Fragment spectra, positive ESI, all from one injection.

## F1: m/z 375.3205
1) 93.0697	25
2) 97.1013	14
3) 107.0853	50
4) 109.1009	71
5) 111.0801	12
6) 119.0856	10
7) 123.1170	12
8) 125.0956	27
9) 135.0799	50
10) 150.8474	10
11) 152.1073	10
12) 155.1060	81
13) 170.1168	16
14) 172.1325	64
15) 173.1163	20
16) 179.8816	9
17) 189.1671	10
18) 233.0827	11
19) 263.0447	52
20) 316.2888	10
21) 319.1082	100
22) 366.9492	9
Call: Fragments with one fitting formula: 152.1073 C9H14NO+, 123.1170 C9H15+, 119.0856 C9H11+, 111.0801 C7H11O+, 109.1009 C8H13+, 107.0853 C8H11+, 97.1013 C7H13+, 93.0697 C7H9+. Formula: undetermined. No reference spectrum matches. Eluted at 1045 s.

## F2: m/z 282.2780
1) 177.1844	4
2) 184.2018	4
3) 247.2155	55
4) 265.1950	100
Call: Ion formula probably C18H36NO+. Much of the strong signal is not assigned to this ion. Eluted at 1111 s.

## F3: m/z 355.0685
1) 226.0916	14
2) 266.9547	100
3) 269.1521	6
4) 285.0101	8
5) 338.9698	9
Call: Reads as siloxane background ion. This scan alone may not settle the call. Eluted at 1072 s.

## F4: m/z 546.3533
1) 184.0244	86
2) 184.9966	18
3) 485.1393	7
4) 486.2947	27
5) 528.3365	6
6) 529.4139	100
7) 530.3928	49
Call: Composition C28H53NO7P+; not identified further. This scan alone may not settle the call. Much of the strong signal is not assigned to this ion. Eluted at 988 s.

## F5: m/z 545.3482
1) 104.1070	12 <C5H14NO+>
2) 184.0728	100 <C5H15NO4P+>
3) 185.0767	26
Call: Ion formula probably C31H50N2O4P+. This ion alone may not settle the call. Eluted at 1000 s.

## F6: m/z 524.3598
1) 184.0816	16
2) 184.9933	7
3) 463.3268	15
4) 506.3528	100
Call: Ion formula probably C26H53NO7P+. What was isolated is the M+2 isotope of that ion. Eluted at 1136 s.

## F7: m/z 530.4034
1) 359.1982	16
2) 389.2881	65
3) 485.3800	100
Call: Ion formula probably C29H56NO7+. This scan alone may not settle the call. Eluted at 976 s.

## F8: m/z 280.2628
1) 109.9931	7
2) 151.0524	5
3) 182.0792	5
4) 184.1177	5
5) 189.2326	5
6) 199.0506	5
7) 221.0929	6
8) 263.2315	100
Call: Composition C18H34NO+; not identified further. This scan alone may not settle the call. Much of the strong signal is not assigned to this ion. Eluted at 1104 s.

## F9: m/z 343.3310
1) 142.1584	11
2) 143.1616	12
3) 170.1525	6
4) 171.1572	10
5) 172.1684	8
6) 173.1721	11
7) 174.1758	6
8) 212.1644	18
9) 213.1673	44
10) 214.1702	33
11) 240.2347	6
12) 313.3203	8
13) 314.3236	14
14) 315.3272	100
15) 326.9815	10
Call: Ion formula probably C20H43N2O2+. This scan alone may not settle the call. Eluted at 1005 s.

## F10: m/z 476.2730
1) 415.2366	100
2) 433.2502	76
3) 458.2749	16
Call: Composition C21H44NNaO7P+; not identified further. This scan alone may not settle the call. Much of the strong signal is not assigned to this ion. Eluted at 1126 s.

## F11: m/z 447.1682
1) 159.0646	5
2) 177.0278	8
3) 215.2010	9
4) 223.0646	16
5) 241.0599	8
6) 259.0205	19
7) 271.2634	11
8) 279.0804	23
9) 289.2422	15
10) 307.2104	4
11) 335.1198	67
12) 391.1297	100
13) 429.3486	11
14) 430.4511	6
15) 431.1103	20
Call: Candidate ion formulas, none certain: C21H27N4O5S+ 0.12. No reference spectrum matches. Eluted at 975 s.

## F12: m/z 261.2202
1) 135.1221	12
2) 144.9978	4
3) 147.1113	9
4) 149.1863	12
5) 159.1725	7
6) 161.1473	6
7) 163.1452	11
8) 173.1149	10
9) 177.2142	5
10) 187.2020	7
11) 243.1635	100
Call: Composition C18H29O+; not identified further. This scan alone may not settle the call. Much of the strong signal is not assigned to this ion. Eluted at 1066 s.

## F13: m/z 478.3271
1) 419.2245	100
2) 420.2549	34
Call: Ion formula probably C24H49NO6P+. Eluted at 1077 s.

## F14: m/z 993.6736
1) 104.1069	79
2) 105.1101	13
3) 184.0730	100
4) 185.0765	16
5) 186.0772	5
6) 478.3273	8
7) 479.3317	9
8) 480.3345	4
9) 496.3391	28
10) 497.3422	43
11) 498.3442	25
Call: Ion formula probably C48H101N2O14P2+. What was isolated is the M+2 isotope of that ion. Eluted at 1092 s.

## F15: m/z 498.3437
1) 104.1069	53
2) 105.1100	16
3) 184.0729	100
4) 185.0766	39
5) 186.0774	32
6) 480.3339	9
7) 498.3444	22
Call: Ion formula probably C24H51NO7P+. What was isolated is the M+2 isotope of that ion. Eluted at 1075 s.

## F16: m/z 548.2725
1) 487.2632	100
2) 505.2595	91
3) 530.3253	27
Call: Composition C27H44NNaO7P+; not identified further. This scan alone may not settle the call. Eluted at 944 s.

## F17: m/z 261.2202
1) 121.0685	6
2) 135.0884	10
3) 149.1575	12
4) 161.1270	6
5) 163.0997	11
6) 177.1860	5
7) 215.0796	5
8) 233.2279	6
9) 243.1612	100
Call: Composition C18H29O+; not identified further. This scan alone may not settle the call. Much of the strong signal is not assigned to this ion. Eluted at 1127 s.

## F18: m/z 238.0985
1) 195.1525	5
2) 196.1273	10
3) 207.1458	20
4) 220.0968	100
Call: Composition C13H17ClNO+; not identified further. This scan alone may not settle the call. Much of the strong signal is not assigned to this ion. Eluted at 1010 s.

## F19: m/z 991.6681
1) 478.3255	15
2) 496.3685	100
3) 510.3508	6
4) 599.4556	38 <C31H69O6P2+>
Call: Composition C48H101N2O14P2+; not identified further. This scan alone may not settle the call. Eluted at 1083 s.

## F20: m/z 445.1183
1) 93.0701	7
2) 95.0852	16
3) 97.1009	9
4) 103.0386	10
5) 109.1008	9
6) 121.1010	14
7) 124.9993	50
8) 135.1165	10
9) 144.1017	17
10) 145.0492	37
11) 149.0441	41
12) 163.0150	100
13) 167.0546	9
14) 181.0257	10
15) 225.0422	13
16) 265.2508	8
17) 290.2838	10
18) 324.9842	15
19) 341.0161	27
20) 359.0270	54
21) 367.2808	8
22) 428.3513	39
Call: Fragments with one fitting formula: 144.1017 C7H14NO2+, 135.1165 C10H15+, 121.1010 C9H13+, 109.1008 C8H13+, 103.0386 C4H7O3+, 97.1009 C7H13+, 95.0852 C7H11+, 93.0701 C7H9+. Formula: undetermined. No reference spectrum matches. Eluted at 1105 s.

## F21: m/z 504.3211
1) 95.0852	9 <C7H11+>
2) 98.9839	7 <H4O4P+>
3) 105.0698	10 <C8H9+>
4) 108.0439	19
5) 119.0852	14 <C9H11+>
6) 120.0888	7
7) 121.1002	9 <C9H13+>
8) 133.0855	18
9) 133.1013	12 <C10H13+>
10) 165.0909	8
11) 177.1109	7
12) 203.1788	10 <C15H23+>
13) 204.1821	13
14) 205.1853	7
15) 210.1191	7
16) 289.2405	7
17) 332.2844	13
18) 361.2743	23
19) 362.2756	19
20) 363.2793	100
21) 375.1705	24 <C21H28O4P+>
22) 431.2321	9 <C25H36O4P+ (loss of C4H11N)>
Call: Ion formula probably C29H47NO4P+. This scan alone may not settle the call. Eluted at 980 s.
Possible structures for C29H43O4P [M+NH4]+ (probability): 0.34 CC(C)(C)c1cc2c(c(C(C)(C)C)c1)OP(=O)(O)Oc1c(cc(C(C)(C)C)cc1C(C)(C)C)C2; 0.66 other

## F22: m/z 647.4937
1) 151.0965	4 <C6H15O4+>
2) 184.0731	8
3) 194.1144	18 <C9H17NNaO2+>
4) 206.1146	43 <C10H17NNaO2+>
5) 220.1303	100 <C11H19NNaO2+>
6) 233.1378	19 <C11H21O5+>
7) 250.1408	42 <C12H21NNaO3+>
8) 280.1511	60 <C13H23NNaO4+>
9) 318.2401	18 <C18H33NNaO2+>
10) 320.2551	16 <C18H35NNaO2+>
11) 342.3091	4
12) 350.2294	26 <C18H33NNaO4+>
13) 393.2722	6
14) 647.4960	60 <C36H68N2NaO6+ (precursor)>
Call: C36H68N2NaO6+; most likely C36H68N2O6 as [M+Na]+. No structure assigned. Eluted at 1128 s.

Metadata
Species: Mus musculus
Instrument: LTQ Orbitrap Velos
Treatment: mock (PBS)
Strain: C57BL/6J
Method: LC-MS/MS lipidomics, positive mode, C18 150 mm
Extract: MPLEx chloroform/methanol, lipid phase
Time: 2 days
Material: brain cortex
Title: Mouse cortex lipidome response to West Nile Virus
Tags: omics, lipidomics, WNV
Accession: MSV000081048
